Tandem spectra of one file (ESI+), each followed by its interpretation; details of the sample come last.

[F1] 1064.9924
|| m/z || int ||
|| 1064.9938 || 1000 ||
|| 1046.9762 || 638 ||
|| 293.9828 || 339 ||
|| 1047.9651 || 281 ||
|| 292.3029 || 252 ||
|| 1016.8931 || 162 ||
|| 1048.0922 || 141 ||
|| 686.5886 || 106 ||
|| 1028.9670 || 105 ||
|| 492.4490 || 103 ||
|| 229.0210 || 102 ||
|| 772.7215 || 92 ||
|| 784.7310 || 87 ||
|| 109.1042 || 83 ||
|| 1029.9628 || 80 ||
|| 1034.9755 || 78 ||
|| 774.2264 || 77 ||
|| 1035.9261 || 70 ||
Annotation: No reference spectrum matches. No confident formula. Mass differences fit H2O to 1046.9762, CH2O to 1034.9755, 2 H2O to 1028.9670. It comes off at 672 s.

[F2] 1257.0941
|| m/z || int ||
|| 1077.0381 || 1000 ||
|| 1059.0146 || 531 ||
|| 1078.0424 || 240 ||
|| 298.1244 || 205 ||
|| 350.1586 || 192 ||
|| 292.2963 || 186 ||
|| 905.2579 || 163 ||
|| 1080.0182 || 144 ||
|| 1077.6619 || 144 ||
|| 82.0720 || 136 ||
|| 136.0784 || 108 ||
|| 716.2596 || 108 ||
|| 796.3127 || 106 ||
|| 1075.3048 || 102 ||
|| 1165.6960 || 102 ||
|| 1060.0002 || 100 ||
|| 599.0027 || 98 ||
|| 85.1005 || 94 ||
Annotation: Ion formula probably C78H146NO10+. It comes off at 675 s.
Assigned peaks: 1077.0381: C76H134NO+; 1060.0002: C72H131O4+; 1059.0146: C72H132NO3+; 350.1586: C18H24NO6+; 85.1005: C6H13+

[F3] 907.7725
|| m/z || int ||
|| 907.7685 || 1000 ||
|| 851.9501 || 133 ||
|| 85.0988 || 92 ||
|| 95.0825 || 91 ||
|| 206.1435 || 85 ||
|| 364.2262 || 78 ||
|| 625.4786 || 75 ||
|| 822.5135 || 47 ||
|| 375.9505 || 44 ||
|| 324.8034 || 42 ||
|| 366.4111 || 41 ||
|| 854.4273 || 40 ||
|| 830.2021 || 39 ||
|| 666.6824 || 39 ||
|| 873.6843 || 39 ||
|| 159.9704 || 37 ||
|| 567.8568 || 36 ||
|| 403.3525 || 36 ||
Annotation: Composition C57H104NaO6+; not identified further. Another ion of the same compound would help confirm this. It comes off at 666 s.

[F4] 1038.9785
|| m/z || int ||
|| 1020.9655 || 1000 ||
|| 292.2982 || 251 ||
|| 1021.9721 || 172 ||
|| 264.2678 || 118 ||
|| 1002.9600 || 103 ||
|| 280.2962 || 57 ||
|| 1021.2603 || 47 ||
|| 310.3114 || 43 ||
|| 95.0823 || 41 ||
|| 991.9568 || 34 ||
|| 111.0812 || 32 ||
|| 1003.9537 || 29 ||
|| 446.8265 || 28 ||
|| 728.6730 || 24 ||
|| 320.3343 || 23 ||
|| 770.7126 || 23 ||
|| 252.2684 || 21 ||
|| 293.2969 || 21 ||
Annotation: Tentatively CCCCCCCCCC=CCCCCCCCC(=O)OCCCCCCCCCCCC=CCC=CCCCCCCCCCCCCCC(=O)NC(CO)C(O)C=CCCCCCCCCCCCCCC or a related isomer (C68H127NO5, [M+H]+). Class: Fatty Acyls. It comes off at 661 s.
Structure candidates for C68H127NO5 [M+H]+, most likely first: CCCCCC=CCC=CCCCCCCCC(=O)OCCCCCCCCCC=CCCCCCCCCCCCCCCCCCCCCC(=O)NC(CO)C(O)C=CCCCCCCCCCCCCC (20%); CCCCCCCCC=CCCCCCCCC(=O)OCCCCCCCCCCCC=CCC=CCCCCCCCCCCCCCCCC(=O)NC(CO)C(O)C=CCCCCCCCCCCCCC (17%); CCCCCCCCCC=CCCCCCCCC(=O)OCCCCCCCCCCCC=CCC=CCCCCCCCCCCCCCC(=O)NC(CO)C(O)C=CCCCCCCCCCCCCCC (5%); CCCCCCCCC=CCCCCCCCCCC(=O)OCCCCCCCCCCCC=CCC=CCCCCCCCCCCCC(=O)NC(CO)C(O)C=CCCCCCCCCCCCCCCC (5%); CCCCC=CCCCCCCCC(=O)OCCCCCCCCCCCCCCCC=CCC=CCCCCCCCCCCCCCCCCCCCC(=O)NC(CO)C(O)C=CCCCCCCCCC (4%); other (49%)
Assigned peaks: 1021.9721: C68H127NO4+•; 1020.9655: C68H126NO4+ (H2O lost); 292.2982: C20H38N+; 264.2678: C18H34N+

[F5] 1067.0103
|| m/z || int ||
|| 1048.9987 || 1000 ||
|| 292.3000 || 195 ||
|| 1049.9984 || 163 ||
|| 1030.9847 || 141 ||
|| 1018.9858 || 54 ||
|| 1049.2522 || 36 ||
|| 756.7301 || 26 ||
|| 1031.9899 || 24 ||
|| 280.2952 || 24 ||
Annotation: Ion formula probably C70H132NO5+. It comes off at 681 s.

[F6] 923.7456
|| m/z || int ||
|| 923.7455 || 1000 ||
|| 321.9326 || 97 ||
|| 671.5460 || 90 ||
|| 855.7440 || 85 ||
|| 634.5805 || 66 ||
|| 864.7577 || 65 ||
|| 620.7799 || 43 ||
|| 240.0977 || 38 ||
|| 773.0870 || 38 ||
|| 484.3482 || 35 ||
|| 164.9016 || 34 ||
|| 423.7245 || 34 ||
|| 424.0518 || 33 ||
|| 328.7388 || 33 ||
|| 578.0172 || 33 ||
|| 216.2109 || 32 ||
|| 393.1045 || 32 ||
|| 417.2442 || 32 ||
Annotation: Composition C57H104KO6+; not identified further. Another ion of the same compound would help confirm this. It comes off at 661 s.

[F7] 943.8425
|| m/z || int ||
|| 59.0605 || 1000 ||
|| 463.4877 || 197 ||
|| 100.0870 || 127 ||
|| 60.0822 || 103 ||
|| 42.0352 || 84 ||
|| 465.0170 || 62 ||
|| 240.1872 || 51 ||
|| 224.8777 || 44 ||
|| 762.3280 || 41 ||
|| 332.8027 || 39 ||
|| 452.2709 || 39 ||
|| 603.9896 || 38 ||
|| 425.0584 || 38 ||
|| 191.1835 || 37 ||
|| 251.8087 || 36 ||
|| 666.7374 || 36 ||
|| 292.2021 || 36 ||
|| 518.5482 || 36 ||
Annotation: Ion formula probably C59H111N2O6+. Another ion of the same compound would help confirm this. It comes off at 661 s.
Assigned peaks: 59.0605: C2H7N2+

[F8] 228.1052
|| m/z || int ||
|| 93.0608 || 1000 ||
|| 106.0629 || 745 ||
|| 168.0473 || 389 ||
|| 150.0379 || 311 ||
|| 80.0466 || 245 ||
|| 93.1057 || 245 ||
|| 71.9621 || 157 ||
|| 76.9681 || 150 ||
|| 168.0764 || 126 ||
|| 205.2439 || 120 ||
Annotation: Ion formula probably C11H18NO2S+. This spectrum alone may not be enough to confirm it. It comes off at 678 s.

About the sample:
Preparation in this study: Tissue extracted with acetonitrile:isopropanol:water (3:3:2), dried and resuspended in 50% acetonitrile; Q-TOF LC-MS/MS, positive mode.
Run type: pooled QC
Method: Q-TOF LC-MS/MS positive mode
Dataset: Metabolomics Workbench ST000330 - GNPS - Effects of Zinc on GI tract metabolites (Part 1: Esophagus)
